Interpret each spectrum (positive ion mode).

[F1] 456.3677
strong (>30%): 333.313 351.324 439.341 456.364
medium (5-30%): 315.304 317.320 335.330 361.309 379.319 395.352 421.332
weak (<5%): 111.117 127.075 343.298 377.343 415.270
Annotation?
Ranked ion formulas (unconfirmed): C26H50NO5+, score 0.82. If right, neutral C26H46O5, [M+NH4]+. Under C26H50NO5+: main product ions: 439.341 C26H47O5+, 421.332 C26H45O4+, 395.352 C25H47O3+, 379.319 C24H43O3+, 361.309 C24H41O2+, 351.324 C23H43O2+, 335.330 C23H43O+, 333.313 C23H41O+, 317.320 C23H41+, 315.304 C23H39+. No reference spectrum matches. RT = 4.0 min

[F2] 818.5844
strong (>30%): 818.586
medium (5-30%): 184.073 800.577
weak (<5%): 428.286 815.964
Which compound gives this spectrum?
Ion C44H85NO10P+, likely [M+H]+ of C44H84NO10P; structure open. Confidence 0.80. RT = 4.3 min.
Assigned peaks: 184.073 = C5H15NO4P+; 800.577 = C44H83NO9P+ loss of H2O; 818.586 = precursor

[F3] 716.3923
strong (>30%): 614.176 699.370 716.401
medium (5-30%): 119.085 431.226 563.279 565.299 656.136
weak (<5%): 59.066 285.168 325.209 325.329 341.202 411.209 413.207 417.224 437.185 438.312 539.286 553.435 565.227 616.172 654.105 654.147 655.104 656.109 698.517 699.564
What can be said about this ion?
Precursor loses NH3 to 699.370. By mass alone: 119.085 C9H11+. No formula scored well. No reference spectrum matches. RT = 4.2 min

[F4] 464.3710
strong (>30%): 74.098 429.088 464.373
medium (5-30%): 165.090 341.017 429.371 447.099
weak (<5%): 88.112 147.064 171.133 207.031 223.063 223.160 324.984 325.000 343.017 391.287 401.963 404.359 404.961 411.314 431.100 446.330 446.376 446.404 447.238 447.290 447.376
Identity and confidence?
Ion formula probably C28H50NO4+. This scan alone may not settle the call. Some main peaks are unassigned, so the spectrum may be mixed. RT = 3.6 min

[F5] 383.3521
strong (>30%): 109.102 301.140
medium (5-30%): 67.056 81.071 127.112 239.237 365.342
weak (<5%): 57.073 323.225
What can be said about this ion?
Ion formula probably C24H47O3+. Confidence 0.81. RT = 3.6 min.
Candidates for C24H46O3 [M+H]+, with the chance of each: CCC=CCC(O)CCOC(=O)CCCCCCCCCCCCCCC (in silico) 0.04; 4-(oxolan-2-yl)butan-2-yl hexadecanoate, CCCCCCCCCCCCCCCC(=O)OC(C)CCC1CCCO1 0.04; CCCCCCCCCCCCCCCC(=O)OC1CCC(C)OC1(C)C (in silico) 0.03; none of these 0.89
Assigned peaks: 81.071 = C6H9+; 109.102 = C8H13+; 127.112 = C8H15O+; 239.237 = C16H31O+; 365.342 = C24H45O2+ loss of H2O

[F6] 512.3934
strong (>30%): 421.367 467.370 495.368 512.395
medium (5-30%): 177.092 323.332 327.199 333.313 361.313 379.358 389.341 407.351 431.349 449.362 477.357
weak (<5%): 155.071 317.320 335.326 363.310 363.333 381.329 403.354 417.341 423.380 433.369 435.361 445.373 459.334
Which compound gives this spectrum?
Ion C29H54NO6+, likely [M+NH4]+ of C29H50O6; structure open. Confidence 0.87. RT = 3.8 min.
Assigned peaks: 155.071 = C8H11O3+; 177.092 = C11H13O2+; 317.320 = C23H41+; 323.332 = C22H43O+; 333.313 = C23H41O+; 363.310 = C20H43O5+; 379.358 = C25H47O2+; 389.341 = C26H45O2+; 403.354 = C27H47O2+; 407.351 = C26H47O3+; 421.367 = C27H49O3+ loss of C2H5NO3; 423.380 = C27H51O3+ loss of C2H3NO3; 433.369 = C28H49O3+ loss of CH5NO3; 449.362 = C28H49O4+ loss of CH5NO2; 477.357 = C29H49O5+ loss of H2O + NH3; 495.368 = C29H51O6+ loss of NH3; 512.395 = precursor

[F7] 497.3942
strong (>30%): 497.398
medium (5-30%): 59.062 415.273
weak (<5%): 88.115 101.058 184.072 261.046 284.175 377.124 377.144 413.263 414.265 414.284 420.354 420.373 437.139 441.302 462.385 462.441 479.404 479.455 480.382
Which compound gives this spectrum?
Ion formula probably C28H53N2O5+. This ion alone may not settle the call. RT = 4.0 min

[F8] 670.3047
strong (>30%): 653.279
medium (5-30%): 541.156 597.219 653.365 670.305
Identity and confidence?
Precursor loses NH3 to 653.279. Ranked ion formulas (unconfirmed): C32H48NO14+, score 0.64; C36H45N3NaO8+, score 0.11. If right, neutral C32H44O14, [M+NH4]+. Under C32H48NO14+: assigned ions: 653.279 C32H45O14+, 597.219 C28H37O14+, 541.156 C24H29O14+. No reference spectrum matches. RT = 3.7 min

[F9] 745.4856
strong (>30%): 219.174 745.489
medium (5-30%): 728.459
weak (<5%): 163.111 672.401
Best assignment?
[M+NH4]+ of C44H61N3O6; best candidate, uncertain: CC(C)(C)c1cc(Cn2c(=O)n(Cc3cc(C(C)(C)C)c(O)c(C(C)(C)C)c3)c(=O)n(Cc3cc(C(C)(C)C)c(O)c(C(C)(C)C)c3)c2=O)ccc1O. Class: Benzene and substituted derivatives. Confidence 0.67. RT = 4.2 min.
Candidates for C44H61N3O6 [M+NH4]+, with the chance of each: CC(C)(C)c1cc(Cn2c(=O)n(Cc3cc(C(C)(C)C)c(O)c(C(C)(C)C)c3)c(=O)n(Cc3cc(C(C)(C)C)c(O)c(C(C)(C)C)c3)c2=O)ccc1O 0.67; none of these 0.33
Assigned peaks: 219.174 = C15H23O+; 728.459 = C44H62N3O6+ loss of NH3; 745.489 = precursor

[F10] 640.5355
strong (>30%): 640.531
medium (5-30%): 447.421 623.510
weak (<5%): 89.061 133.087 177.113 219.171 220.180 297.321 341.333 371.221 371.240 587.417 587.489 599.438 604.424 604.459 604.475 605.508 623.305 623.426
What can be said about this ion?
Ion formula probably C34H74NO9+. The call may need more than this one scan. Confidence 0.53. RT = 4.3 min.
Candidates for C34H70O9 [M+NH4]+, with the chance of each: CCCCCCCCCCCCCCCCCCOCCOCCOCCOCCOCCOCCOCCOCCO 0.23; none of these 0.77
Assigned peaks: 623.510 = C34H71O9+ loss of NH3; 640.531 = precursor

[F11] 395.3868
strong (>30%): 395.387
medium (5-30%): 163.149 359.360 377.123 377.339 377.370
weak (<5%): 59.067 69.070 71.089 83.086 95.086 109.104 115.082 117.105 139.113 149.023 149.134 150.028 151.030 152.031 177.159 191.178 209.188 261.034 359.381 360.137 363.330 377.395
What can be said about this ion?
Composition C26H51O2+; not identified further. This scan alone may not settle the call. RT = 3.7 min

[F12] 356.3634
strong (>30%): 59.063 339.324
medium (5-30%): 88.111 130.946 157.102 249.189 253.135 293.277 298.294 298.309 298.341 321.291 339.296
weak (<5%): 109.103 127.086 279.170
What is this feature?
By mass alone: 88.111 C5H14N+. No formula scored well. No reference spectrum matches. RT = 3.7 min

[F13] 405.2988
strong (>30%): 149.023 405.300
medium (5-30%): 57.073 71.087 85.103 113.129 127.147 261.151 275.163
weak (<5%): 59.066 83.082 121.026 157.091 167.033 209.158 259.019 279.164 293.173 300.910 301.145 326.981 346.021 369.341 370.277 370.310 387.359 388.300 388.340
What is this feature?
Ion formula probably C25H41O4+. This scan alone may not settle the call. RT = 4.3 min

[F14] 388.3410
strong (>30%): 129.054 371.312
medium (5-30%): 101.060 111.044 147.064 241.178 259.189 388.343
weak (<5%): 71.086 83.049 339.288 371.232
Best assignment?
Composition C22H46NO4+; not identified further. RT = 4.2 min

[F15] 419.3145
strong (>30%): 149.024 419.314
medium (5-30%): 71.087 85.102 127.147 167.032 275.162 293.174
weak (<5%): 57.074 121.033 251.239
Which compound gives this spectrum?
[M+H]+ of C26H42O4; probably Diisononyl phthalate, CC(C)CCCCCCOC(=O)c1ccccc1C(=O)OCCCCCCC(C)C or a near isomer. Confidence 0.76. RT = 4.4 min.
Candidates for C26H42O4 [M+H]+, with the chance of each: Diisononyl phthalate, CC(C)CCCCCCOC(=O)c1ccccc1C(=O)OCCCCCCC(C)C 0.76; Bis(3,5,5-trimethylhexyl) phthalate, CC(CCOC(=O)c1ccccc1C(=O)OCCC(C)CC(C)(C)C)CC(C)(C)C 0.08; none of these 0.16
Assigned peaks: 85.102 = C6H13+; 127.147 = C9H19+; 149.024 = C8H5O3+; 293.174 = C17H25O4+; 419.314 = precursor

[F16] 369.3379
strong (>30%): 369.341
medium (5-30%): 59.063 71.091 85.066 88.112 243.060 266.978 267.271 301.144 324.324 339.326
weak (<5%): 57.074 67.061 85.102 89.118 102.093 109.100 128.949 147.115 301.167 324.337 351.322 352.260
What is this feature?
By mass alone: 88.112 C5H14N+, 85.102 C6H13+, 85.066 C5H9O+. No formula scored well. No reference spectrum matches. RT = 4.0 min

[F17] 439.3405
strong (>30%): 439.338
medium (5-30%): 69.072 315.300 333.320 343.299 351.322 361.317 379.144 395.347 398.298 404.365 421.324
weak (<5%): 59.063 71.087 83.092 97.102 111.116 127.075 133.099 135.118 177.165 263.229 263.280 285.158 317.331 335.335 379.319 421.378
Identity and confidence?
By mass alone: 111.116 C8H15+, 97.102 C7H13+, 71.087 C5H11+. No formula scored well. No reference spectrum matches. RT = 4.0 min

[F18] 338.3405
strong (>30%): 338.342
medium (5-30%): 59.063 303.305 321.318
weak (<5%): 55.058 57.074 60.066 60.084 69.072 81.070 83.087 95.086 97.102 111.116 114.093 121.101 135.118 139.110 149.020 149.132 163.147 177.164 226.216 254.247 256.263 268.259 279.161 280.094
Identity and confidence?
Composition C22H44NO+; not identified further. RT = 4.1 min

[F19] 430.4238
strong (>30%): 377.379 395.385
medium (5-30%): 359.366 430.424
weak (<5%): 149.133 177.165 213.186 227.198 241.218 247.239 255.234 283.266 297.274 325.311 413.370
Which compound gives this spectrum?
Composition C26H56NO3+; not identified further. This scan alone may not settle the call. RT = 3.7 min

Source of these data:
Organism or sample type: Homo sapiens
Material: plasma
Neuropathy: no neuropathy
Method: reversed-phase LC-MS QTOF positive mode
Clinical group: Diabetic
Title: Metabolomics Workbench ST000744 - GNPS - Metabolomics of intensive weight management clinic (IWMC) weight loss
